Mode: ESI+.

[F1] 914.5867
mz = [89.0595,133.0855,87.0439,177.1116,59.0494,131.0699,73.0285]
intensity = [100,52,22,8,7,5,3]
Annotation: Fragment formulas: 89.0595 C4H9O2+, 87.0439 C4H7O2+. Best ion formula, uncertain: C41H88NO20+. Retention 4.9 min.
Candidates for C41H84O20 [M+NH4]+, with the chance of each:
  0.24 CCCOCCOCCOCCOCCOCCOCCOCCOCCOCCOCCOCCOCCOCCOCCOCCOCCOCCOCCOCCO
  0.76 not listed

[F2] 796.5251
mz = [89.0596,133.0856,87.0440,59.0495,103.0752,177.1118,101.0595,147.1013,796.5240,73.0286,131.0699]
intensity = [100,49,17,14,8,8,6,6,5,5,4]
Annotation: Likely formula C36H74O17 ([M+NH4]+, ion C36H78NO17+). Likely class: Organooxygen compounds. Retention 4.9 min.

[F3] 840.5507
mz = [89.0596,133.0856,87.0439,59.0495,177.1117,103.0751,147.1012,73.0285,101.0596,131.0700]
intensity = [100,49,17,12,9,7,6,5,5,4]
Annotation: Best ion formula, uncertain: C38H82NO18+. Retention 5.0 min.

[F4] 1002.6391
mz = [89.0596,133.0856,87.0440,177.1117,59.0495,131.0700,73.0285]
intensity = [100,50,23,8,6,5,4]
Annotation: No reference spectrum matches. Formula: undetermined. Fragments with one fitting formula: 131.0700 C6H11O3+, 89.0596 C4H9O2+, 87.0440 C4H7O2+, 59.0495 C3H7O+. Possible markers: 89.0596 (polyethylene glycol unit). Retention 5.0 min.

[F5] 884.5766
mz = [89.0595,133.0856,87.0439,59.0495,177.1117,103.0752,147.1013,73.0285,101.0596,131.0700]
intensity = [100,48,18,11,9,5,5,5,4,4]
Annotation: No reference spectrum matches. Formula: undetermined. Fragments with one fitting formula: 103.0752 C5H11O2+, 89.0595 C4H9O2+, 87.0439 C4H7O2+, 59.0495 C3H7O+. Possible markers: 89.0595 (polyethylene glycol unit). Retention 5.1 min.

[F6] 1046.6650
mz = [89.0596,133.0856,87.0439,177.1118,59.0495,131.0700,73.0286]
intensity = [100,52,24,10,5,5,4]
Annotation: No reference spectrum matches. Formula: undetermined. Fragments with one fitting formula: 89.0596 C4H9O2+, 87.0439 C4H7O2+. Possible markers: 89.0596 (polyethylene glycol unit). Retention 5.1 min.

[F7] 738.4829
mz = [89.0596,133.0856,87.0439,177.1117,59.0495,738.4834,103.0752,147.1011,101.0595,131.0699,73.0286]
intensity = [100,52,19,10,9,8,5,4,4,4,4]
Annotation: Likely formula C33H68O16 ([M+NH4]+, ion C33H72NO16+). Retention 5.1 min.
Candidates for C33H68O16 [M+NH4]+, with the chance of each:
  0.20 CCCOCCOCCOCCOCCOCCOCCOCCOCCOCCOCCOCCOCCOCCOCCOCCO
  0.80 not listed

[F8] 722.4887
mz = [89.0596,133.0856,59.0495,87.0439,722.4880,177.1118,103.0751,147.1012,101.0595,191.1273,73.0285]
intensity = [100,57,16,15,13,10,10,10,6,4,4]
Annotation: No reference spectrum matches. Formula: undetermined. Fragments with one fitting formula: 147.1012 C7H15O3+, 103.0751 C5H11O2+, 89.0596 C4H9O2+, 87.0439 C4H7O2+, 59.0495 C3H7O+. Possible markers: 89.0596 (polyethylene glycol unit). Retention 5.2 min.

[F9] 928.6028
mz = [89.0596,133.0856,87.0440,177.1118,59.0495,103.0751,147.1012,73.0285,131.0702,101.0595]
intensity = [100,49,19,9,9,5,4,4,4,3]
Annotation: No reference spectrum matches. Formula: undetermined. Fragments with one fitting formula: 89.0596 C4H9O2+, 87.0440 C4H7O2+, 59.0495 C3H7O+. Possible markers: 89.0596 (polyethylene glycol unit). Retention 5.2 min.

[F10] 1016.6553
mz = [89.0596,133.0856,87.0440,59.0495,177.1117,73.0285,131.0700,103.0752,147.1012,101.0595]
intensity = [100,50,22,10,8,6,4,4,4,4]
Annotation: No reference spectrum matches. Formula: undetermined. Fragments with one fitting formula: 89.0596 C4H9O2+, 87.0440 C4H7O2+, 73.0285 C3H5O2+, 59.0495 C3H7O+. Possible markers: 89.0596 (polyethylene glycol unit). Retention 5.3 min.

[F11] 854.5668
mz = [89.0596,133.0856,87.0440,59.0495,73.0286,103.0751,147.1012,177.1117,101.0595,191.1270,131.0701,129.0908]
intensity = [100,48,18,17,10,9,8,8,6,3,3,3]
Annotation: Best ion formula, uncertain: C50H81NO8P+. The call may need more than this one scan. Retention 5.3 min.

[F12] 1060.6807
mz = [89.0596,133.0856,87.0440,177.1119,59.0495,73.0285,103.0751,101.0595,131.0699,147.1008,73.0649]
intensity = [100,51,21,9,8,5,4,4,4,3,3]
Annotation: Likely formula C48H98O23 ([M+NH4]+, ion C48H102NO23+). Likely class: Organooxygen compounds. Retention 5.3 min.

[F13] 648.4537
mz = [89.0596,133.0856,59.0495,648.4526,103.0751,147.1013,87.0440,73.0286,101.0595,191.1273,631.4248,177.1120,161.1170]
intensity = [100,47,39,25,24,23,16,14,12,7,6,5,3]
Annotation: Likely formula C30H62O13 ([M+NH4]+, ion C30H66NO13+). Likely class: Organooxygen compounds. Retention 5.4 min.

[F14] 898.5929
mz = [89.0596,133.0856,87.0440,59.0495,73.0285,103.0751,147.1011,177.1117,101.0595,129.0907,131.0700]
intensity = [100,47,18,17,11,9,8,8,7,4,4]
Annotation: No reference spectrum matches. Formula: undetermined. Fragments with one fitting formula: 103.0751 C5H11O2+, 89.0596 C4H9O2+, 87.0440 C4H7O2+, 73.0285 C3H5O2+, 59.0495 C3H7O+. Possible markers: 89.0596 (polyethylene glycol unit). Retention 5.4 min.

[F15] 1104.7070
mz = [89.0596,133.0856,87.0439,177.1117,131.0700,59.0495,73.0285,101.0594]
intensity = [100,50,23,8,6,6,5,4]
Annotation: Fragment formulas: 131.0700 C6H11O3+, 101.0594 C5H9O2+, 89.0596 C4H9O2+, 87.0439 C4H7O2+, 73.0285 C3H5O2+, 59.0495 C3H7O+. Best ion formula, uncertain: C50H106NO24+. Retention 5.4 min.

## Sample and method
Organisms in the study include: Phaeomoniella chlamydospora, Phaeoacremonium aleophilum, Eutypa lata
Instrument: Q Exactive
Material: fungal culture extract
Study: Fungal Siderophores
